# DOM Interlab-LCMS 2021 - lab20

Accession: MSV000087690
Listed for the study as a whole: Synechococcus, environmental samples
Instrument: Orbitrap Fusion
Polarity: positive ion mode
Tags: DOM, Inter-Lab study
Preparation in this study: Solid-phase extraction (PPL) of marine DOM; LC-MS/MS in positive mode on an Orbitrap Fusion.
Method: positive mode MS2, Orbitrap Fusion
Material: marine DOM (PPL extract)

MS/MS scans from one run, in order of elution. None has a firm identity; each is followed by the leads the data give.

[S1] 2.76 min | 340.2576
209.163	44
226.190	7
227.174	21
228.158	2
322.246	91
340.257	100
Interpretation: [M+H]+ of C18H33N3O3, probably O=C1CCCCCNC(=O)CCCCCNC(=O)CCCCCN1. Likely class: Lactams.
Chance of each structure for C18H33N3O3 [M+H]+: 74% O=C1CCCCCNC(=O)CCCCCNC(=O)CCCCCN1 | 26% something else
Annotated peaks: 340.257 precursor | 322.246 C18H32N3O2+ (loss of H2O) | 227.174 C12H23N2O2+ (loss of C6H11NO) | 226.190 C12H24N3O+ (loss of C6H10O2) | 209.163 C12H21N2O+ (loss of C6H13NO2)

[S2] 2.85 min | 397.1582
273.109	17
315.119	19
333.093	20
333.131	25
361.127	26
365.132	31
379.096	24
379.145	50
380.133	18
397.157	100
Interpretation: Reads as calcium adduct ion (CaC12H32NO9Na+).

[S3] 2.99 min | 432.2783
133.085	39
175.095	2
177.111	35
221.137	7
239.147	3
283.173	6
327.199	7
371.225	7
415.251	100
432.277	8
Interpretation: [M+NH4]+ of C18H38O10, probably Nonaethylene glycol, OCCOCCOCCOCCOCCOCCOCCOCCOCCO. Likely class: Organooxygen compounds.
Chance of each structure for C18H38O10 [M+NH4]+: 89% Nonaethylene glycol, OCCOCCOCCOCCOCCOCCOCCOCCOCCO | 11% something else
Annotated peaks: 432.277 precursor | 415.251 C18H39O10+ (loss of NH3) | 371.225 C16H35O9+ (*OCCOCCOCCOCCOCCOCCOCCOCCO) | 327.199 C14H31O8+ (*OCCOCCOCCOCCOCCOCCOCCO) | 283.173 C12H27O7+ (*OCCOCCOCCOCCOCCOCCO) | 221.137 C10H21O5+ (*CCOCCOCCOCCOCCO) | 177.111 C8H17O4+ (*CCOCCOCCOCCO) | 133.085 C6H13O3+ (*CCOCCOCCO)

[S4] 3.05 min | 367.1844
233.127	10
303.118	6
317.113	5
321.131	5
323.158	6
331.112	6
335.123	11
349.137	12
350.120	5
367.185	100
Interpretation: Best ion formula, uncertain: C18H27N2O6+. The call may need more than this one scan.

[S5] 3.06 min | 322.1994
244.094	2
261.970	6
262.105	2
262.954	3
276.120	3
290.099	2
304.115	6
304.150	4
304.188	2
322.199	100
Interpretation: Best ion formula, uncertain: C18H28NO4+.

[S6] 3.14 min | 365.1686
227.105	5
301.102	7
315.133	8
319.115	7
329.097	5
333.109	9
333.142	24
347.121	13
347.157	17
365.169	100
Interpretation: C18H25N2O6+; most likely C18H24N2O6 as [M+H]+. No structure assigned.
Annotated peaks: 365.169 precursor | 347.157 C18H23N2O5+ (loss of H2O) | 333.142 C17H21N2O5+ (loss of CH4O) | 319.115 C17H19O6+ (loss of CH6N2) | 227.105 C15H15O2+ (loss of C3H10N2O4)

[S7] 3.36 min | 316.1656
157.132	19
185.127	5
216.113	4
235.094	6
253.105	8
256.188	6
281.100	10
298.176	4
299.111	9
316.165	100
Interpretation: Small ions: 157.132 C8H17N2O+. No confident formula. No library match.

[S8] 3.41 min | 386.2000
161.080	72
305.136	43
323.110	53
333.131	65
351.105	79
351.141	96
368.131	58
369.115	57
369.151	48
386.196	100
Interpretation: Small ions: 161.080 C7H13O4+. No confident formula. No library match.

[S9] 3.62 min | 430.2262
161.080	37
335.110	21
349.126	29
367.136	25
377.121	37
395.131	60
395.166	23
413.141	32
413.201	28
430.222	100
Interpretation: Small ions: 161.080 C7H13O4+. No confident formula. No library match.

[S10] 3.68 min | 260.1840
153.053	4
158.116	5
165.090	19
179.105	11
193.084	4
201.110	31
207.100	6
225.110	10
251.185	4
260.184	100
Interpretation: Best ion formula, uncertain: C13H26NO4+.
Annotated peaks: 260.184 precursor | 201.110 C10H17O4+ (loss of C3H9N) | 179.105 C11H15O2+ (loss of C2H11NO2) | 165.090 C10H13O2+ (loss of C3H13NO2) | 158.116 C8H16NO2+ (loss of C5H10O2)

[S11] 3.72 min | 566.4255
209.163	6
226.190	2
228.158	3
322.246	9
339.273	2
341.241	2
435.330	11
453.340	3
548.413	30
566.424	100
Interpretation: C30H56N5O5+; most likely C30H55N5O5 as [M+H]+. No structure assigned.
Chance of each structure for C30H55N5O5 [M+H]+: 45% O=C1CCCCCNC(=O)CCCCCNC(=O)CCCCCNC(=O)CCCCCNC(=O)CCCCCN1 | 55% something else
Annotated peaks: 566.424 precursor | 548.413 C30H54N5O4+ (loss of H2O) | 453.340 C24H45N4O4+ (loss of C6H11NO) | 435.330 C24H43N4O3+ (loss of C6H13NO2) | 341.241 C18H33N2O4+ | 339.273 C18H35N4O2+ | 322.246 C18H32N3O2+ | 228.158 C12H22NO3+ | 226.190 C12H24N3O+ | 209.163 C12H21N2O+

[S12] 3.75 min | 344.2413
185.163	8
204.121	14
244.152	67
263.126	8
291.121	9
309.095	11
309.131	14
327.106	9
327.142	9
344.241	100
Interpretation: Best ion formula, uncertain: C18H34NO5+.
Annotated peaks: 344.241 precursor | 244.152 C12H22NO4+ (loss of C6H12O) | 204.121 C9H18NO4+ (loss of C9H16O)

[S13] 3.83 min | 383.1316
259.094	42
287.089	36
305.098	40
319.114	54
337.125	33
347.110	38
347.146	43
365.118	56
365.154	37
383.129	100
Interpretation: C18H23O9+; most likely C18H22O9 as [M+H]+. No structure assigned.
Annotated peaks: 383.129 precursor | 347.110 C18H19O7+ (loss of 2 H2O) | 337.125 C17H21O7+ (loss of CH2O2) | 319.114 C17H19O6+ (loss of CH2O2 + H2O) | 287.089 C16H15O5+ (loss of C2H8O4) | 259.094 C15H15O4+ (loss of C3H8O5)

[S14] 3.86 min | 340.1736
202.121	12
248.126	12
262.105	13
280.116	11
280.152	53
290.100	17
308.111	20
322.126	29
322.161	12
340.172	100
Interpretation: C17H26NO6+; most likely C17H25NO6 as [M+H]+. No structure assigned.
Annotated peaks: 340.172 precursor | 322.161 C17H24NO5+ (loss of H2O) | 280.152 C15H22NO4+ (loss of C2H4O2) | 280.116 C14H18NO5+ (loss of C3H8O) | 262.105 C14H16NO4+ (loss of C3H10O2) | 248.126 C14H18NO3+ (loss of C3H8O3) | 202.121 C13H16NO+ (loss of C4H10O5)

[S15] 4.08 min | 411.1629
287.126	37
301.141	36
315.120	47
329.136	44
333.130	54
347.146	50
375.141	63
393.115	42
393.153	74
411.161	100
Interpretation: C20H27O9+; most likely C20H26O9 as [M+H]+. No structure assigned.
Annotated peaks: 411.161 precursor | 375.141 C20H23O7+ (loss of 2 H2O) | 347.146 C19H23O6+ (loss of CH2O2 + H2O) | 333.130 C18H21O6+ (loss of C2H6O3) | 329.136 C19H21O5+ (loss of CH6O4) | 315.120 C18H19O5+ (loss of C2H8O4) | 301.141 C18H21O4+ (loss of C2H6O5) | 287.126 C17H19O4+ (loss of C3H8O5)
